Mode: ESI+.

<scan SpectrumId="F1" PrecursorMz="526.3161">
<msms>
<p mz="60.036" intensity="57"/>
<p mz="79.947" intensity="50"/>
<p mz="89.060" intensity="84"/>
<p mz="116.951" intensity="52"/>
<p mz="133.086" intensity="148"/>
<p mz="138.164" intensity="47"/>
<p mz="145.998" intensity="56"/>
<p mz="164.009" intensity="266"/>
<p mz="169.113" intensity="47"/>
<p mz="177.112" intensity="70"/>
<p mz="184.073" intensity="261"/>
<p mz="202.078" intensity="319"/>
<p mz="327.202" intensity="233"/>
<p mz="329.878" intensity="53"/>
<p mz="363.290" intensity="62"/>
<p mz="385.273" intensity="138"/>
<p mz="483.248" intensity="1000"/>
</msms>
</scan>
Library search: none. No confident formula. The spectrum may be mixed. Observed at 280 s. CE 23.

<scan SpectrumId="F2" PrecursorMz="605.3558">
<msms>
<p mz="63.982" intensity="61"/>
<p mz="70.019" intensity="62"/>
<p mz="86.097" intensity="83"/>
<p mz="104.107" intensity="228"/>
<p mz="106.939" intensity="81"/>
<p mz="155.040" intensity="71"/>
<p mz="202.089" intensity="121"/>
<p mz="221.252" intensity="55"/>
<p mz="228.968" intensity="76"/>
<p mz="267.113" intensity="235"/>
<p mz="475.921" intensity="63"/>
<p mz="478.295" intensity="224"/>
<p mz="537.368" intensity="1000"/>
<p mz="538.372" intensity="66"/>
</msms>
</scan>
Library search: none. No confident formula. Observed at 290 s. CE 23.

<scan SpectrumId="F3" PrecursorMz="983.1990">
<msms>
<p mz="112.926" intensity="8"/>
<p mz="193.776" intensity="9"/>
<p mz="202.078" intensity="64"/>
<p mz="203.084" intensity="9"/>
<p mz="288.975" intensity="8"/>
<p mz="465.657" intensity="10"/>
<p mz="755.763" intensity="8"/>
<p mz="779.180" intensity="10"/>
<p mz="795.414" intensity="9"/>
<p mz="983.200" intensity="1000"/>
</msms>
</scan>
Best ion formula, uncertain: C50H40NaO20+. Another ion of the same compound would help confirm this. Observed at 282 s. CE 23.

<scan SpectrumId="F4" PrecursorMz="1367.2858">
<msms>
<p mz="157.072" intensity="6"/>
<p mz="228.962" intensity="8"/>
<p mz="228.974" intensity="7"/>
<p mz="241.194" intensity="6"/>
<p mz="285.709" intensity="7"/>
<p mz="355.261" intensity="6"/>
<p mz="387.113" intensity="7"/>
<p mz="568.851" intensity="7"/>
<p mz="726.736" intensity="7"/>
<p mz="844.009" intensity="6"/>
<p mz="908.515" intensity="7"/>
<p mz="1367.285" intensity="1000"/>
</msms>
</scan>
Best ion formula, uncertain: C70H56NaO28+. Another ion of the same compound would help confirm this. Observed at 282 s. CE 23.

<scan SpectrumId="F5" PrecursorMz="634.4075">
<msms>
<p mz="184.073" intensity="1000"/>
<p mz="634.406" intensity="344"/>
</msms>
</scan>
Probably PS 26:0, C32H62NO10P, as [M+H-H2O]+. Estimated probability 0.72. Observed at 290 s. CE 23.
Assigned peaks: 634.406 = precursor | 184.073 = C5H15NO4P+

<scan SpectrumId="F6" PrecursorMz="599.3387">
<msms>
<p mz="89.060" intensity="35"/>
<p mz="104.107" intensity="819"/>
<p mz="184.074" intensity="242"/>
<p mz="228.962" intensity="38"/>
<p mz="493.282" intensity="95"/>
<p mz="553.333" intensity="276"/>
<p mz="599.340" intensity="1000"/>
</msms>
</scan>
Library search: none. No confident formula. Precursor loses CH2O2 to 553.333. Observed at 292 s. CE 23.

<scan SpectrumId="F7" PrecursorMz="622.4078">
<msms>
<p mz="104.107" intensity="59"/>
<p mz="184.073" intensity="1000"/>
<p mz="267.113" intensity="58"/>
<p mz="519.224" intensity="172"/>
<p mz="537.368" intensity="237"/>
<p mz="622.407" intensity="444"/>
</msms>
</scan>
A weak lead: PC 23:1;O, C31H60NO9P, [M+H]+. Estimated probability 0.53. Observed at 291 s. CE 23.
Assigned peaks: 622.407 = precursor | 184.073 = C5H15NO4P+ | 104.107 = C5H14NO+

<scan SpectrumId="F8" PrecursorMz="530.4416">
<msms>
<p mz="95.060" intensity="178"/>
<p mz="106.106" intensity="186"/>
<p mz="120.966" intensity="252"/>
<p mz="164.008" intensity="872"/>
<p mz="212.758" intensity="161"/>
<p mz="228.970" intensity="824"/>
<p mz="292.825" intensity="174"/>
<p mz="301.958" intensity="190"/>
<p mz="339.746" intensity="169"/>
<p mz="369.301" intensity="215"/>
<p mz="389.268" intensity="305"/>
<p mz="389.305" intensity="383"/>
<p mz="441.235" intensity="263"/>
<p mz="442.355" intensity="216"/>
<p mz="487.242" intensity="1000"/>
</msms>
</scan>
Best ion formula, uncertain: C30H60NO6+. A better scan would help confirm this. Some main peaks are unassigned, so the spectrum may be mixed. Observed at 289 s. CE 23.

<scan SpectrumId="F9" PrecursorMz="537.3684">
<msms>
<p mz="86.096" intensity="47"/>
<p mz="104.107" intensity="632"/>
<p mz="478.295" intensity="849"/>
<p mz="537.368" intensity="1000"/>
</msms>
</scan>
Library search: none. No confident formula. Precursor loses C3H9N to 478.295. Observed at 292 s. CE 23.

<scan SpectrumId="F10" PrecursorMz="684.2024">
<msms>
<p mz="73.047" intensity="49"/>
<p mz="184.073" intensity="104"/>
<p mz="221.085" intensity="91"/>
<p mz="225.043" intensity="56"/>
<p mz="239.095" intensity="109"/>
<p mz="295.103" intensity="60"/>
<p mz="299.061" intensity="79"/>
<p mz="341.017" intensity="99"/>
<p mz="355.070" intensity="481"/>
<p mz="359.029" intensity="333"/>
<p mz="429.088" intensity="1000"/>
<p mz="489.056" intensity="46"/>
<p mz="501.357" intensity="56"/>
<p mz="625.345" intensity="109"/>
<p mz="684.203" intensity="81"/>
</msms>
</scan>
Reads as siloxane background ion. Estimated probability 0.95. Observed at 287 s. CE 23.

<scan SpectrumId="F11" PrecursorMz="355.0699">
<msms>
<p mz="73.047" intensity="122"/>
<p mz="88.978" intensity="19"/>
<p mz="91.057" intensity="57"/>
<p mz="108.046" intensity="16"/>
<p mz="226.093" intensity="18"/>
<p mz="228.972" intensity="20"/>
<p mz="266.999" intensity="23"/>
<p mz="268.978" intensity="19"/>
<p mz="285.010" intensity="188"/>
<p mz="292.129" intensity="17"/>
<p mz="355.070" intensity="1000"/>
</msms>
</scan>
Reads as siloxane background ion. Estimated probability 0.95. Observed at 287 s. CE 23.

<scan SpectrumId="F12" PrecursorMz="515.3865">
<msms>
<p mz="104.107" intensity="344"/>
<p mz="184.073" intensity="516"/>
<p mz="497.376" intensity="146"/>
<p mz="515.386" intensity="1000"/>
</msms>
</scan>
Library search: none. Ranked ion formulas (unconfirmed): C28H55N2O4S+, score 0.58. Top candidate: [M+H]+ of C28H54N2O4S. If C28H55N2O4S+: peaks explained: 497.376 C28H53N2O3S+, 104.107 C5H14NO+. Precursor loses H2O to 497.376. Observed at 289 s. CE 23.

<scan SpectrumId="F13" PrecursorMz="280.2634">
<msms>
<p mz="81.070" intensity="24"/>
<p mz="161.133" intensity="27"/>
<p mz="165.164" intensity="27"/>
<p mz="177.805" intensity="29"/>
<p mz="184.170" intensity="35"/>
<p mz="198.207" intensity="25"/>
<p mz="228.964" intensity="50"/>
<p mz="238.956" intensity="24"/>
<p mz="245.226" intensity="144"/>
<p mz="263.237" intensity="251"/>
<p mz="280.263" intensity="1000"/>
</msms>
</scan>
A weak lead: FA 18:2 amide, C18H33NO, [M+H]+. Estimated probability 0.61. Observed at 288 s. CE 23.
Assigned peaks: 280.263 = precursor | 263.237 = C18H31O+ (loss of NH3) | 245.226 = C18H29+ (loss of H2O + NH3) | 184.170 = C11H22NO+ (loss of C7H12) | 165.164 = C12H21+ | 81.070 = C6H9+

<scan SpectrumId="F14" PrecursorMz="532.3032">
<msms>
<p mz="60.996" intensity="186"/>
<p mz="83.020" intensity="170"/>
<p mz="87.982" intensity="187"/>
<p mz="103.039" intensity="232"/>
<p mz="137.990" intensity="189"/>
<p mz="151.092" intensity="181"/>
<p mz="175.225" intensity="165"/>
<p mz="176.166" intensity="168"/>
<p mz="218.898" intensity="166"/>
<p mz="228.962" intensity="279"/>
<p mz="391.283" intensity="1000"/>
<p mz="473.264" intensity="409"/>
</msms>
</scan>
Best ion formula, uncertain: C26H47NO8P+. A better scan would help confirm this. Observed at 283 s. CE 23.

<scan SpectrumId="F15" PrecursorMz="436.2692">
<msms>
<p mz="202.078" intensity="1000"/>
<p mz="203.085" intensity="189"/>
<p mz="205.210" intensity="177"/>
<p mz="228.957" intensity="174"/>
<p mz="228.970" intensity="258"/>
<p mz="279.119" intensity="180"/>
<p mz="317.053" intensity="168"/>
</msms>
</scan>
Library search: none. Ranked ion formulas (unconfirmed): C24H38NO6+, score 0.15. Observed at 280 s. CE 23.

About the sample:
Source: Homo sapiens
Mass spectrometer: Thermo Orbitrap Exploris 240
Run details: treatment: mock infection; time: 72 hours post infection; strain: HFF-hTERT fibroblasts; material: cultured fibroblast cells; chromatography: Reversed phase; Phenomenex Kinetex C18 (100 x 2.1mm,2.6um); infection status: Uninfected
Project: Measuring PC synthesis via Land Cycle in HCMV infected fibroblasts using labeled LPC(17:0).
